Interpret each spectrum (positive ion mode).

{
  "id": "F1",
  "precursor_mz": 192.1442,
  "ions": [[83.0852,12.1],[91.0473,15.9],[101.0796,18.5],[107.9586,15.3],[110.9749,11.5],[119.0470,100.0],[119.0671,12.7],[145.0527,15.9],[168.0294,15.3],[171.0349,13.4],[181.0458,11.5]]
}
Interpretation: Mass differences fit C3H9NO2 to 101.0796. Elutes at 3.5 min.

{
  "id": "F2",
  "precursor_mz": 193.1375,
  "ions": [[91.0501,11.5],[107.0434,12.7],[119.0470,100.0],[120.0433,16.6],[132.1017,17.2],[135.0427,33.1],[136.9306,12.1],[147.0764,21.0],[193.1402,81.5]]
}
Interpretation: No annotation. Elutes at 3.8 min.

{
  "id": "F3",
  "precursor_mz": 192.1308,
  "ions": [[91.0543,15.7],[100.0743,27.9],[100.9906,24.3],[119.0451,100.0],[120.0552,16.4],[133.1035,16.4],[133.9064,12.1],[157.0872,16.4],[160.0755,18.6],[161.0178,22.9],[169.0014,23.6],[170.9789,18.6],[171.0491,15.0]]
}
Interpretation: Unassigned. Elutes at 4.1 min.

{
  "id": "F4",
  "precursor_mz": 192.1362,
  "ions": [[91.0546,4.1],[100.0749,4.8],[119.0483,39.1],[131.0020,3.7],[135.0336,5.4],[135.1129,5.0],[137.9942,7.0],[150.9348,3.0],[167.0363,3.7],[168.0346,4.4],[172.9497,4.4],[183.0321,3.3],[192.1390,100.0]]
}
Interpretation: No annotation. Elutes at 4.5 min.

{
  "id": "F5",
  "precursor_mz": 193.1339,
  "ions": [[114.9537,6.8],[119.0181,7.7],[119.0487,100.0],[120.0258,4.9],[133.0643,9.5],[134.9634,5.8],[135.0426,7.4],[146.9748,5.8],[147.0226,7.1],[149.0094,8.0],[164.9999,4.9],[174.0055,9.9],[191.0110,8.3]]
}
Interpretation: Ion C11H17N2O+, likely [M+H]+ of C11H16N2O; structure open. Elutes at 4.7 min.
Peaks: 119.0487 C8H7O+ loss of C3H10N2; 133.0643 C9H9O+ loss of C2H8N2

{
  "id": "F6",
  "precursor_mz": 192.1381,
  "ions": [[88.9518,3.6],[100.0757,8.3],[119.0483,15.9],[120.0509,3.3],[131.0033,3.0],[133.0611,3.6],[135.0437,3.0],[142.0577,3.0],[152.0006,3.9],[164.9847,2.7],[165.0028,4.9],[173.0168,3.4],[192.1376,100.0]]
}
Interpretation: [M+H]+ of C12H17NO, probably DEET, CCN(CC)C(=O)c1cccc(C)c1. Elutes at 4.9 min.

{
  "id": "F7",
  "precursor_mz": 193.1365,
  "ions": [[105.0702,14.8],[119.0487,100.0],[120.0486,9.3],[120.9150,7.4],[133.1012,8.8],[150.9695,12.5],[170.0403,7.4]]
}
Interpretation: Unknown. Elutes at 5.4 min.

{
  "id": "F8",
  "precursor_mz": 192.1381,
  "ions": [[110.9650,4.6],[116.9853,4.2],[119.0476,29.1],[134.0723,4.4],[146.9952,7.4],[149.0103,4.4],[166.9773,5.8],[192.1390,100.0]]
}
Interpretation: Ion formula probably C12H18NO+. Elutes at 5.6 min.

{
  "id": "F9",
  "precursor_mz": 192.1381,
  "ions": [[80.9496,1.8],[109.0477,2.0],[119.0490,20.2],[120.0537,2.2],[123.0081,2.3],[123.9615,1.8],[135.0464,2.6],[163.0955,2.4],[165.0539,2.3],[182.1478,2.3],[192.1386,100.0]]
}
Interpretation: Ion formula probably C12H18NO+. A better scan would help confirm this. Elutes at 8.0 min.
Peaks: 119.0490 C8H7O+ loss of C4H11N; 192.1386 precursor

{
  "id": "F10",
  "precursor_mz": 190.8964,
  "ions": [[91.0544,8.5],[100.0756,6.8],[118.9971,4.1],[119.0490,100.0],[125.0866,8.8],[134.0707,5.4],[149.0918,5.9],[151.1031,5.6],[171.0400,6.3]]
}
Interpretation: Not annotated. Elutes at 9.2 min.

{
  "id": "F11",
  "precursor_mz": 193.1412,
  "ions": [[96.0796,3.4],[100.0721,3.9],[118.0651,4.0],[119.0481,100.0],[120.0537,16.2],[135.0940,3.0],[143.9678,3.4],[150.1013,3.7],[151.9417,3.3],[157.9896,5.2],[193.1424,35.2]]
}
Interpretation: The ion is C12H18NO+. The selected precursor is its M+1 isotope peak. Elutes at 9.4 min.

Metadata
Run details: a blank or control run
